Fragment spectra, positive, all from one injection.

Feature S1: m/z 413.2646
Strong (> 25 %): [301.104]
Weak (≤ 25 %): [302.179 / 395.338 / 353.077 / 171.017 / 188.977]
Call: Ion formula probably C24H38NaO4+. Another ion of the same compound would help confirm this. Elutes at 30.5 min.

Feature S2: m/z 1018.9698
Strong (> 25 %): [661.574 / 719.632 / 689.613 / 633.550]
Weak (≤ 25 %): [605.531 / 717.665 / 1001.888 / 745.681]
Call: Ion formula probably C65H128NO6+. Much of the strong signal is not assigned to this ion. Elutes at 30.8 min.

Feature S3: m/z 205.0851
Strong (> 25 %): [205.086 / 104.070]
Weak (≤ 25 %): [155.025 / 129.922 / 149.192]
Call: Ion formula probably C12H13O3+. This scan alone may not settle the call. Elutes at 31.0 min.

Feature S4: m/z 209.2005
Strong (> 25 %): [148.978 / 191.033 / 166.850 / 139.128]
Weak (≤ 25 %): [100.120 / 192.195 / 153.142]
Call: Reads as siloxane background ion. This scan alone may not settle the call. Elutes at 31.2 min.

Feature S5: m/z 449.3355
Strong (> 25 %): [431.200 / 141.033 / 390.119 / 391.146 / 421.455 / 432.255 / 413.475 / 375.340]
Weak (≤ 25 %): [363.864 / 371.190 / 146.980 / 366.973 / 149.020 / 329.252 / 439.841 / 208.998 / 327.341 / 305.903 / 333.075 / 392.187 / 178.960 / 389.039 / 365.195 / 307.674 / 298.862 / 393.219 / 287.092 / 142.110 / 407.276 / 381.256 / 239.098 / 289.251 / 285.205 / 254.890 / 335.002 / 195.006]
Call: Ion formula probably C26H45N2O4+. This scan alone may not settle the call. Much of the strong signal is not assigned to this ion. Elutes at 31.6 min.

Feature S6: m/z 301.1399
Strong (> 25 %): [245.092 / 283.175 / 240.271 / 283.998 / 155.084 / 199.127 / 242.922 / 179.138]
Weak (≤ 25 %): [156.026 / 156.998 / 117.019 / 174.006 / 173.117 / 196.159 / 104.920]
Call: Ion formula probably C16H22NaO4+. This scan alone may not settle the call. Elutes at 31.8 min.

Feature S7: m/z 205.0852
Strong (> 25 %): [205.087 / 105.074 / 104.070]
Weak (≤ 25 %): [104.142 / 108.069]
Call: Ion formula probably C12H13O3+. This scan alone may not settle the call. Elutes at 32.2 min.

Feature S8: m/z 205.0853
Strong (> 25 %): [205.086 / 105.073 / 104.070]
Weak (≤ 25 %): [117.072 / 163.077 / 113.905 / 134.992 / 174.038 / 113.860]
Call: Ion formula probably C12H13O3+. This scan alone may not settle the call. Elutes at 32.6 min.

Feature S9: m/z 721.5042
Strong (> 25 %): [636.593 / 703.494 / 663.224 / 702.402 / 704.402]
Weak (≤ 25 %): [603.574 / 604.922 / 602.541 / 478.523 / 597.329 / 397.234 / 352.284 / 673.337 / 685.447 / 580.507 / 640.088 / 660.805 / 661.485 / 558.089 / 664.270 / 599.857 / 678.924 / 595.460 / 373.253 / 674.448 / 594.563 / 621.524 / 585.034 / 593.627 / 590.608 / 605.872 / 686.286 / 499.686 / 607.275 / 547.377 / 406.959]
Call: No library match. Formula: undetermined. Precursor loses H2O to 703.494, C2H4O2 to 661.485. Elutes at 33.1 min.

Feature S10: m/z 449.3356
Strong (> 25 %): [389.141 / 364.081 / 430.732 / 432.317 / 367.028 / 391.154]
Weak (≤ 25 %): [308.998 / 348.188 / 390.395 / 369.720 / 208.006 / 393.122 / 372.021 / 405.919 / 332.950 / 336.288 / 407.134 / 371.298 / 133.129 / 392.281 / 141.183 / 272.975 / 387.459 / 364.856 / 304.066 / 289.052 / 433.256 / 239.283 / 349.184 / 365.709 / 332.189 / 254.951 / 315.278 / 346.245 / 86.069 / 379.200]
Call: Ion formula probably C26H45N2O4+. This scan alone may not settle the call. Much of the strong signal is not assigned to this ion. Elutes at 33.2 min.

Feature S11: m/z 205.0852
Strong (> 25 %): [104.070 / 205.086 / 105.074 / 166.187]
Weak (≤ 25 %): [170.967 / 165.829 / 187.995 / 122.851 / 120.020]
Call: Composition C12H13O3+; not identified further. This scan alone may not settle the call. Elutes at 33.3 min.

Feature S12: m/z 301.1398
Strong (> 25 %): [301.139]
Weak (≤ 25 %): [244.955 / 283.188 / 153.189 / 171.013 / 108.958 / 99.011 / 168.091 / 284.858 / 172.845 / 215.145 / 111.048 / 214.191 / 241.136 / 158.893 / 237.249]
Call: Ion formula probably C16H22NaO4+. This scan alone may not settle the call. Elutes at 33.4 min.

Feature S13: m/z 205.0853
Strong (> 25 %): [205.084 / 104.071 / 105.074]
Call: Ion formula probably C12H13O3+. This scan alone may not settle the call. Elutes at 33.8 min.

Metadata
Organism or sample type: Homo sapiens
Instrument: LTQ Velos ETD
Method: LC-MS/MS lipidomics positive mode
Clinical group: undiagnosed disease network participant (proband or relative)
Material: blood plasma
Data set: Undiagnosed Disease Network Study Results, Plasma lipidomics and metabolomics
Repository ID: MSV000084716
